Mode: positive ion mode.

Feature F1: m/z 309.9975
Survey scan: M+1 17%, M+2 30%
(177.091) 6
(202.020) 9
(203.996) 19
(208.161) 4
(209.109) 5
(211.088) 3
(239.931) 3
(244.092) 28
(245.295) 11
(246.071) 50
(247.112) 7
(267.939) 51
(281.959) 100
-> Reads as inorganic or metal-containing ion. A better scan would help confirm this. Elutes at 3.4 min. CE 35.

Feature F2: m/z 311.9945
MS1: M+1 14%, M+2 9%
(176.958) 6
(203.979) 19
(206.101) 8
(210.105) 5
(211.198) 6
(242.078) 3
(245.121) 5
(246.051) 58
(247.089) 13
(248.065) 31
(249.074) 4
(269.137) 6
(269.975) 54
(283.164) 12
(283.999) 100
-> Reads as inorganic or metal-containing ion. A better scan would help confirm this. Elutes at 3.4 min. CE 35.

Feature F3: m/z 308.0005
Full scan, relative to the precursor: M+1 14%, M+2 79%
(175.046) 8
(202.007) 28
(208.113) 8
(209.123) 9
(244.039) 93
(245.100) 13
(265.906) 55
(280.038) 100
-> Reads as inorganic or metal-containing ion. A better scan would help confirm this. Elutes at 3.4 min. CE 35.

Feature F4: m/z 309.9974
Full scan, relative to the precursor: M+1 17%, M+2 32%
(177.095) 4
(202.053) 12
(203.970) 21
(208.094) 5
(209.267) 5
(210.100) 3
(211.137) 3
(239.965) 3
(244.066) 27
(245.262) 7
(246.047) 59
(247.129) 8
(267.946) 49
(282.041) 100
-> Reads as inorganic or metal-containing ion. A better scan would help confirm this. Elutes at 3.4 min. CE 35.

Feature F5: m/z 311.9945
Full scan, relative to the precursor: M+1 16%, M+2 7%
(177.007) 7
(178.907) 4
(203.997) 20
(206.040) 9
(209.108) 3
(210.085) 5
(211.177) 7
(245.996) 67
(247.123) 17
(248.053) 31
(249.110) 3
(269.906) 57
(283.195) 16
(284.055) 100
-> Reads as metal adduct ion. A better scan would help confirm this. Elutes at 3.4 min. CE 35.

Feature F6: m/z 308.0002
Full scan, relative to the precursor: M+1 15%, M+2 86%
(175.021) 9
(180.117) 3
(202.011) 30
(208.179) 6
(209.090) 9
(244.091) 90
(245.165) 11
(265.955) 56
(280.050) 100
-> Reads as inorganic or metal-containing ion. A better scan would help confirm this. Elutes at 3.5 min. CE 35.

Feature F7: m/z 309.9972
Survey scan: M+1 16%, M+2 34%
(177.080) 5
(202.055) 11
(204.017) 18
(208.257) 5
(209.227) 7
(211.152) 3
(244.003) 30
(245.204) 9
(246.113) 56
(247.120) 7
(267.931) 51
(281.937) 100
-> Reads as inorganic or metal-containing ion. A better scan would help confirm this. Elutes at 3.5 min. CE 35.

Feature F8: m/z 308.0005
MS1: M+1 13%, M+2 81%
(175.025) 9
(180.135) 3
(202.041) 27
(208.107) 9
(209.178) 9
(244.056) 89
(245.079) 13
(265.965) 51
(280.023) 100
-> Reads as inorganic or metal-containing ion. A better scan would help confirm this. Elutes at 3.5 min. CE 35.

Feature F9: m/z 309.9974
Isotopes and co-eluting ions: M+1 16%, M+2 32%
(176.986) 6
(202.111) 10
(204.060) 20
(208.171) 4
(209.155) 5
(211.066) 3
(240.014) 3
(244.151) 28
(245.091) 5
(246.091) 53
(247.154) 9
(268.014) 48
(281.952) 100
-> Reads as inorganic or metal-containing ion. A better scan would help confirm this. Elutes at 3.5 min. CE 35.

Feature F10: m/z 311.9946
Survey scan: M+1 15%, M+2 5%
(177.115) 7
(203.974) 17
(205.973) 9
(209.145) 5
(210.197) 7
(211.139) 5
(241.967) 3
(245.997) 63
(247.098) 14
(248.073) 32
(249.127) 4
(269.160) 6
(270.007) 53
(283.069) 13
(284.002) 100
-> Reads as inorganic or metal-containing ion. A better scan would help confirm this. Elutes at 3.5 min. CE 35.

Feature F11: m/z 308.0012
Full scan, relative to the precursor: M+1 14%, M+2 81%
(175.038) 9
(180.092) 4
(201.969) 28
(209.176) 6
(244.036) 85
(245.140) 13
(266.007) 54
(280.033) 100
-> Reads as inorganic or metal-containing ion. A better scan would help confirm this. Elutes at 3.5 min. CE 35.

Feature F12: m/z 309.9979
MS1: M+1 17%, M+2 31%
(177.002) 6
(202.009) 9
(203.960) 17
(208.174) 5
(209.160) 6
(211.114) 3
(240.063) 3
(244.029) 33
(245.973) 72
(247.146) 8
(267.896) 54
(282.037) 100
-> Reads as inorganic or metal-containing ion. A better scan would help confirm this. Elutes at 3.5 min. CE 35.

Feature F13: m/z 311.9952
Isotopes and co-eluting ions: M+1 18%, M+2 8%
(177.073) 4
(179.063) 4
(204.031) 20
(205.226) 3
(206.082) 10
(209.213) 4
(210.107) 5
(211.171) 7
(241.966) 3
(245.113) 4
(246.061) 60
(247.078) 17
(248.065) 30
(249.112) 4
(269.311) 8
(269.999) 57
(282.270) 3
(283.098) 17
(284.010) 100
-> Reads as metal adduct ion. A better scan would help confirm this. Elutes at 3.5 min. CE 35.

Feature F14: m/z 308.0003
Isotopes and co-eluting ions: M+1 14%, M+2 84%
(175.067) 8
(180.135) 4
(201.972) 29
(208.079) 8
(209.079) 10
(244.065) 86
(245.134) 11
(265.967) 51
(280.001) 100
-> Reads as inorganic or metal-containing ion. A better scan would help confirm this. Elutes at 3.6 min. CE 35.

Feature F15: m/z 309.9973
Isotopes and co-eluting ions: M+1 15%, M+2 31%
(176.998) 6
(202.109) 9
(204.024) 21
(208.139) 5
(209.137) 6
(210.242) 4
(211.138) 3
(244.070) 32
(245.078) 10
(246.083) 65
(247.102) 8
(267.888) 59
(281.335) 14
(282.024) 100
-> Reads as inorganic or metal-containing ion. A better scan would help confirm this. Elutes at 3.6 min. CE 35.

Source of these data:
Organism listed for the study: Brassica oleracea var. capitata
Acquired on: LTQ-FT (Thermo Fisher Scientific)
Run details: tissue: leaf; organism: Brassica oleracea var. capitata; cultivar: Kinkei201gou
Dataset: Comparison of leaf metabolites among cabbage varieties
